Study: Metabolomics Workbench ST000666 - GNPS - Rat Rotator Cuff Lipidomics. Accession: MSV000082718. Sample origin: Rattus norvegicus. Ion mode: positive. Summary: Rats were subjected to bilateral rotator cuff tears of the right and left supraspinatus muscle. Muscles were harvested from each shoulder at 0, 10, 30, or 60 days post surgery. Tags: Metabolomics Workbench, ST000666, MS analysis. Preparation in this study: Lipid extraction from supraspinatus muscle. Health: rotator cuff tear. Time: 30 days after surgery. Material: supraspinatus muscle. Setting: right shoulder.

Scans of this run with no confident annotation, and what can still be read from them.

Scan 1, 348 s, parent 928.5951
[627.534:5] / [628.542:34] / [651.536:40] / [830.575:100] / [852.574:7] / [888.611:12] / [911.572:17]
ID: Composition C49H87NO13P+; not identified further.

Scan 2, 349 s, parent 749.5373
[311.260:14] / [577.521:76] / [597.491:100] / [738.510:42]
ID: Ion formula probably C40H78O10P+. Likely class: Glycerophospholipids.
Annotated peaks: 597.491 C39H65O4+ (CH13O6P lost); 577.521 C37H69O4+ (C3H9O6P lost); 311.260 C19H35O3+

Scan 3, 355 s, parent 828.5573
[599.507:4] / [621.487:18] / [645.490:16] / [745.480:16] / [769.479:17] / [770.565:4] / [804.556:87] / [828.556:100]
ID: Ion formula probably C48H79NO8P+. A better scan would help confirm this.

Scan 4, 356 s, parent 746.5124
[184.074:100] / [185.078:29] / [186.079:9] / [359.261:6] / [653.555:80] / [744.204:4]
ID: Ion formula probably C43H73NO7P+. Likely class: Glycerophospholipids.
Annotated peaks: 653.555 C43H73O4+ (NO3P lost)

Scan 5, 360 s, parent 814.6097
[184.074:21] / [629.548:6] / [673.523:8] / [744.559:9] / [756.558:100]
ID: Ion formula probably C44H85N3O8P+. Another ion of the same compound would help confirm this.
Annotated peaks: 756.558 C42H79NO8P+ (C2H6N2 lost)

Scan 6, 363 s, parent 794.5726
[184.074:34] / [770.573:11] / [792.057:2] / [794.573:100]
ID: C45H81NO8P+; most likely C45H80NO8P as [M+H]+. No structure assigned. Likely class: Glycerophospholipids.

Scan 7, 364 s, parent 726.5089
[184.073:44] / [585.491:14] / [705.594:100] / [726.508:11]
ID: Composition C40H73NO8P+; not identified further. A better scan would help confirm this. Much of the strong signal is not assigned to this ion.

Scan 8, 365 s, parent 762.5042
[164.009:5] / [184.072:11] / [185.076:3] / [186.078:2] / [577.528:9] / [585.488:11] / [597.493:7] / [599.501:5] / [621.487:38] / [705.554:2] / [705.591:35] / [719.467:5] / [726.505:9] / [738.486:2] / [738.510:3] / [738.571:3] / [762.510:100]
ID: Ion formula probably C41H74NNaO8P+. A better scan would help confirm this.
Annotated peaks: 762.510 precursor; 738.510 C41H73NO8P+ (HNa lost); 719.467 C39H69NaO8P+ (C2H5N lost); 599.501 C37H68NaO4+ (C4H6NO4P lost); 164.009 C2H8NNaO4P+

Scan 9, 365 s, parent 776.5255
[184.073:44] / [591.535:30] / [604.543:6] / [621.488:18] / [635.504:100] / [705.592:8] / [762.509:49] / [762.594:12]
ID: Ion formula probably C44H75NO8P+.
Annotated peaks: 762.509 C43H73NO8P+ (CH2 lost); 635.504 C42H67O4+ (C2H8NO4P lost); 591.535 C38H71O4+ (C6H4NO4P lost)

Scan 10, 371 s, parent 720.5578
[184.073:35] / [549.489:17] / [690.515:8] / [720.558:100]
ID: Likely the lipid PC 31:0 (C39H78NO8P, [M+H]+). A better scan would help confirm this.
Annotated peaks: 720.558 precursor; 549.489 C35H65O4+ (C4H14NO4P lost)

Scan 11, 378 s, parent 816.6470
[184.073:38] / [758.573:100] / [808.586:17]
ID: C46H91NO8P+; most likely C46H90NO8P as [M+H]+. No structure assigned. Likely class: Glycerophospholipids.
Annotated peaks: 758.573 C42H81NO8P+ (C4H10 lost)

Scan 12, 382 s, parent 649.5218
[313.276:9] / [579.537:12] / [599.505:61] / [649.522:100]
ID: Ion formula probably C43H69O4+. A better scan would help confirm this.
Annotated peaks: 649.522 precursor; 599.505 C39H67O4+ (C4H2 lost); 313.276 C19H37O3+

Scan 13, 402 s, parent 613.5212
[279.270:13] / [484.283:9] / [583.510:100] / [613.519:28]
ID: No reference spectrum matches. Tentative formulas, best first: C40H69O4+, score 0.71. If right, neutral C40H68O4, [M+H]+. Under C40H69O4+: main product ions: 583.510 C39H67O3+, 279.270 C19H35O+. Neutral losses: CH2O to 583.510.

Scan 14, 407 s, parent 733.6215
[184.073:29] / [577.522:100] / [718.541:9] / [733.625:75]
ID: C41H86N2O6P+; most likely C41H85N2O6P as [M+H]+. No structure assigned. Likely class: Sphingolipids.

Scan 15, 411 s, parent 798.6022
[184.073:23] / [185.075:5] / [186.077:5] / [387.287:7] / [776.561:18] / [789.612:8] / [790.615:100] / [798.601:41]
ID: Composition C45H85NO8P+; not identified further. A better scan would help confirm this. Much of the strong signal is not assigned to this ion.
